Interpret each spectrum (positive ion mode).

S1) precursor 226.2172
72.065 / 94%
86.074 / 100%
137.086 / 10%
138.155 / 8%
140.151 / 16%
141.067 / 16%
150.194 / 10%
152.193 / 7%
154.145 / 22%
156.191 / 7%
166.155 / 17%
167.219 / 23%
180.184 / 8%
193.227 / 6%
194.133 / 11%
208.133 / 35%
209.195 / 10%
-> Ion formula probably C14H28NO+. A better scan would help confirm this. Much of the strong signal is not assigned to this ion. Observed at 1951 s.

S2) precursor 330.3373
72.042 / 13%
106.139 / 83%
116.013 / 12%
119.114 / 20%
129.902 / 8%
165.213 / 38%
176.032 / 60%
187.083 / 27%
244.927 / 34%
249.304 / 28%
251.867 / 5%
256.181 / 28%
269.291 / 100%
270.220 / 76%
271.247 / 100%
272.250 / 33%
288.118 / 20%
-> Ion formula probably C20H44NO2+. Much of the strong signal is not assigned to this ion. Observed at 1939 s.

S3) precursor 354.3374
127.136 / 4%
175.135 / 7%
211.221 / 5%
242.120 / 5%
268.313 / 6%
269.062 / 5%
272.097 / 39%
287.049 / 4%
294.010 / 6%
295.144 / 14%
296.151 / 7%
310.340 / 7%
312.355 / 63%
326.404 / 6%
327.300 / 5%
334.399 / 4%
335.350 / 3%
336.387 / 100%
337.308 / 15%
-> Ion formula probably C22H44NO2+. Much of the strong signal is not assigned to this ion. Observed at 1940 s.

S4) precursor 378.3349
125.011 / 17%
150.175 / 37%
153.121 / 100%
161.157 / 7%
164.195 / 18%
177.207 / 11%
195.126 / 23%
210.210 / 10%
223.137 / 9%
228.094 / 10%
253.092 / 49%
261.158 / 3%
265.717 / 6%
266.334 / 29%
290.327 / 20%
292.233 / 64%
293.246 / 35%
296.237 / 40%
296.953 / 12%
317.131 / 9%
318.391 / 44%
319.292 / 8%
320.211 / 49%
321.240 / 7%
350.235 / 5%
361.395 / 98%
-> Ion formula probably C22H45NNaO2+. This ion alone may not settle the call. Much of the strong signal is not assigned to this ion. Observed at 1934 s.

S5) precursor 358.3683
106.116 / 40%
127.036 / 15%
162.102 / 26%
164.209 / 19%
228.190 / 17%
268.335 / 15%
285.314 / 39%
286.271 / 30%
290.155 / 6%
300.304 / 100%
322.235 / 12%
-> Tentatively Butyl stearate, CCCCCCCCCCCCCCCCCC(=O)OCCCC or a related isomer (C22H44O2, [M+NH4]+). Observed at 1946 s.

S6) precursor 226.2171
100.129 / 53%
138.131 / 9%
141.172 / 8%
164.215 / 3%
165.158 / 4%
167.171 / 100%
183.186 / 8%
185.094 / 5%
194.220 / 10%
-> Ion formula probably C14H28NO+. A better scan would help confirm this. Much of the strong signal is not assigned to this ion. Observed at 1942 s.

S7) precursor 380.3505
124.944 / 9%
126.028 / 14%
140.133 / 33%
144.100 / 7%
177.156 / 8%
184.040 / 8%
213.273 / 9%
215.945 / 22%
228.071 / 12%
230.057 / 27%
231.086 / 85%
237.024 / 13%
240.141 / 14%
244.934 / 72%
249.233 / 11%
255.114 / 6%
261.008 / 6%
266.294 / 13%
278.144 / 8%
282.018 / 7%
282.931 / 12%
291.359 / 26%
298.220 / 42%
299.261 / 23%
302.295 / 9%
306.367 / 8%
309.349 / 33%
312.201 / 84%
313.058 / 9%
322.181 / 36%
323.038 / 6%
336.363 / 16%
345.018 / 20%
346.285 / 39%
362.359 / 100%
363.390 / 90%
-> Ion formula probably C22H47NNaO2+. This ion alone may not settle the call. Much of the strong signal is not assigned to this ion. Observed at 1942 s.

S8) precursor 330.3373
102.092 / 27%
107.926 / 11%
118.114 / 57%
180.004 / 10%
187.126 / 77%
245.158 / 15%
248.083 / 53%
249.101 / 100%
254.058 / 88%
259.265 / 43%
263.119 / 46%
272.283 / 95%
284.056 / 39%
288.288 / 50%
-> Ion formula probably C20H44NO2+. Much of the strong signal is not assigned to this ion. Observed at 1949 s.

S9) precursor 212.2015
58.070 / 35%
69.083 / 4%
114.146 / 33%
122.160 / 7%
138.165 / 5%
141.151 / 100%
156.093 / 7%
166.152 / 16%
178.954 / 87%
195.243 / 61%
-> Ion formula probably C13H26NO+. Much of the strong signal is not assigned to this ion. Observed at 1951 s.

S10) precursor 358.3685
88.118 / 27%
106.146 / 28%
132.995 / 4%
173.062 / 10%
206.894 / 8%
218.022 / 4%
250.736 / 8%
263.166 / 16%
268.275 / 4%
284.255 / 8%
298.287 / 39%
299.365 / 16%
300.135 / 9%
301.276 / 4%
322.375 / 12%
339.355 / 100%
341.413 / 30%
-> Ion formula probably C22H48NO2+. Observed at 1936 s.

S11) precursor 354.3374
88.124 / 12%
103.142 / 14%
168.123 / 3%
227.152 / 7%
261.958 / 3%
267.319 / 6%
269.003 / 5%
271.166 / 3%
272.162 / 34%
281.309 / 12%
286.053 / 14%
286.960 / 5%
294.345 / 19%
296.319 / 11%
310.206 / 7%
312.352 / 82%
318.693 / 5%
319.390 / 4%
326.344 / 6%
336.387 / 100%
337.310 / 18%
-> Ion formula probably C22H44NO2+. Much of the strong signal is not assigned to this ion. Observed at 1950 s.

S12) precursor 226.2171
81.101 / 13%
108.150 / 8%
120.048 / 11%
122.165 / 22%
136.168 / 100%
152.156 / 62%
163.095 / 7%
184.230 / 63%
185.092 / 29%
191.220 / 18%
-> Ion formula probably C14H28NO+. A better scan would help confirm this. Much of the strong signal is not assigned to this ion. Observed at 1932 s.

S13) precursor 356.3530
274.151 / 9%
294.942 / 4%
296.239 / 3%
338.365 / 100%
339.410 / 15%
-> The ion is C22H46NO2+. Much of the strong signal is not assigned to this ion. Observed at 1939 s.

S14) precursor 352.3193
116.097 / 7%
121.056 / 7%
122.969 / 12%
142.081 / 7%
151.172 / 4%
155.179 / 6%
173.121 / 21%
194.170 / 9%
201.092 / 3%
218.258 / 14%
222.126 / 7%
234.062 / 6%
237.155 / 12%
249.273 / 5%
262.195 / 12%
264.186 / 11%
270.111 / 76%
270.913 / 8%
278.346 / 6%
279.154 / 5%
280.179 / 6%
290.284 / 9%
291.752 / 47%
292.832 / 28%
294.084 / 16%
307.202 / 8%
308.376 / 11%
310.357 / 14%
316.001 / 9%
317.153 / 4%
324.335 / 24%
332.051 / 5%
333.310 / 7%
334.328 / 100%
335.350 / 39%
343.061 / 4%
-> Ion formula probably C20H43NNaO2+. This ion alone may not settle the call. Much of the strong signal is not assigned to this ion. Observed at 1945 s.

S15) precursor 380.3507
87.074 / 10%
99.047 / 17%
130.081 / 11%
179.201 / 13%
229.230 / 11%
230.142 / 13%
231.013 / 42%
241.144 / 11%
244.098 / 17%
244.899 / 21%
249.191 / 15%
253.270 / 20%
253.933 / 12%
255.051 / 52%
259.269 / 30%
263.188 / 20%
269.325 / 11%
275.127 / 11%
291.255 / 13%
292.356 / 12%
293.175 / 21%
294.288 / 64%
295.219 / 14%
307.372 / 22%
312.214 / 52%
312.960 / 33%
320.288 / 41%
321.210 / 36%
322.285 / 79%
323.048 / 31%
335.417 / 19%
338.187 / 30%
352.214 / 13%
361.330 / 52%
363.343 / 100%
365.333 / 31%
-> Ion formula probably C22H47NNaO2+. This ion alone may not settle the call. Observed at 1933 s.

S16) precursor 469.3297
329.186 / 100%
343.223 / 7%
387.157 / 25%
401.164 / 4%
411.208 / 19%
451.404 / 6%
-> Ion formula probably C28H46NaO4+. A better scan would help confirm this. Much of the strong signal is not assigned to this ion. Observed at 1935 s.

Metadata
Organism: Homo sapiens
MS platform: LTQ Orbitrap Velos
Preparation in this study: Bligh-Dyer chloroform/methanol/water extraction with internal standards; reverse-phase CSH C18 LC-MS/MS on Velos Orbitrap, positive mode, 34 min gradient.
Study design: Lipidomics of human HEK293T cells to see how SARS-CoV-2 changes host lipids. Cells were either infected with SARS-CoV-2 or mock-infected, or transfected with individual viral proteins or an empty vector control.
Sample: strain: HEK293T; time: 48 h; material: cells
Data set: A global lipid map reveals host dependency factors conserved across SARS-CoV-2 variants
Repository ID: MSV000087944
